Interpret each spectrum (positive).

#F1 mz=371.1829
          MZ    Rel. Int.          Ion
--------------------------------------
    371.1828          100  precursor
    339.1234            5
    167.0704            3   C9H11O3+
     81.0704            3      C6H9+
     95.0860            3     C7H11+
    107.0859            3     C8H11+
     69.0707            2      C5H9+
     93.0704            2      C7H9+
     85.0291            2    C4H5O2+
    137.0597            2    C8H9O2+
    105.0702            2      C8H9+
    277.0847            2
     79.0549            2      C6H7+
     91.0548            2      C7H7+
    190.0962            2
    153.0181            2    C7H5O4+
     69.0342            2     C4H5O+
    121.1014            2     C9H13+
-> Best ion formula, uncertain: C20H28NaO5+. Collision energy 27.5.

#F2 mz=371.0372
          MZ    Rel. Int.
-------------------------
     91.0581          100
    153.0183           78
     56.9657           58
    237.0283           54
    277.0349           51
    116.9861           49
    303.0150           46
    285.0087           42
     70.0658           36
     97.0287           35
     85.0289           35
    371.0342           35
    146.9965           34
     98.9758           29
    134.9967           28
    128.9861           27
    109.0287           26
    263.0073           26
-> Low-mass fragments fit 109.0287 C6H5O2+, 97.0287 C5H5O2+, 85.0289 C4H5O2+. Collision energy 27.5.

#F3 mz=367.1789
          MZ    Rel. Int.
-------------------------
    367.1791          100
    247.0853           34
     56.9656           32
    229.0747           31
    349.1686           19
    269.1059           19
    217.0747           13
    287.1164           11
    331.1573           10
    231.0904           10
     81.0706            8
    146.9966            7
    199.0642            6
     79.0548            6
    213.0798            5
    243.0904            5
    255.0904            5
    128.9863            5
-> Reads as metal adduct ion. Collision energy 27.5.

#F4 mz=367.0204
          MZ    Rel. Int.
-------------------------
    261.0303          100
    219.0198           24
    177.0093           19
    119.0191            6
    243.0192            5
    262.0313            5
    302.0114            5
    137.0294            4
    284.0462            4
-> Candidate ion formulas, none certain: C10H13ClN4O7P+ (score 0.20, explains 71%). Collision energy 27.5.

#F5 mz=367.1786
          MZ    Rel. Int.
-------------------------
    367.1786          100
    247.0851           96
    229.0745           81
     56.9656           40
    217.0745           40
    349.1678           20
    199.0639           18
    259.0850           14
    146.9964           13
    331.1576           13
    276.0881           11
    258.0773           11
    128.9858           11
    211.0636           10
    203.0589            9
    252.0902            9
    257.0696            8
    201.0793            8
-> Precursor loses H2O to 349.1678, 2 H2O to 331.1576. Collision energy 27.5.

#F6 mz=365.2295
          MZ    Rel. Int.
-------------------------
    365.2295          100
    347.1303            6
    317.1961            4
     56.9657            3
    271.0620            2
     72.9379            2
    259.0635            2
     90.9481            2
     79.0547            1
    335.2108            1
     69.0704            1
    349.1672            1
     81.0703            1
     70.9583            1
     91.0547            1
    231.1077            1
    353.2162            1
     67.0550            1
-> Low-mass fragments fit 91.0547 C7H7+, 81.0703 C6H9+, 79.0547 C6H7+, 69.0704 C5H9+. Collision energy 27.5.

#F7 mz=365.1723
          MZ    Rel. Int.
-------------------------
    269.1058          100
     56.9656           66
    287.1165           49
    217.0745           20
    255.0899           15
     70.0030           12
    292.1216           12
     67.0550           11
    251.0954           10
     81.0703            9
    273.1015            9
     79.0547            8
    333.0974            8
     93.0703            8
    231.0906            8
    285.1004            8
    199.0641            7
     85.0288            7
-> Low-mass fragments fit 93.0703 C7H9+, 85.0288 C4H5O2+, 81.0703 C6H9+, 79.0547 C6H7+. Collision energy 27.5.

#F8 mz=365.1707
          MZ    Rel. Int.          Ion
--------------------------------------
    194.0812          100 C10H12NO3+
    212.0917           92 C10H14NO4+
    152.0706           88  C8H10NO2+
    166.0864           54  C9H12NO2+
    255.1129           25 C15H15N2O2+
    153.0181           12    C7H5O4+
    105.0703           10      C8H9+
     91.0549            8      C7H7+
    107.0859            7     C8H11+
    177.0548            7   C10H9O3+
    227.1180            7 C14H15N2O+
     67.0551            7      C5H7+
     93.0704            7      C7H9+
    301.1187            7 C16H17N2O4+ (C2H8O2 lost)
    241.0975            7
     69.0343            6     C4H5O+
    151.0625            6
     79.0548            6      C6H7+
-> Best ion formula, uncertain: C18H25N2O6+. Collision energy 27.5.
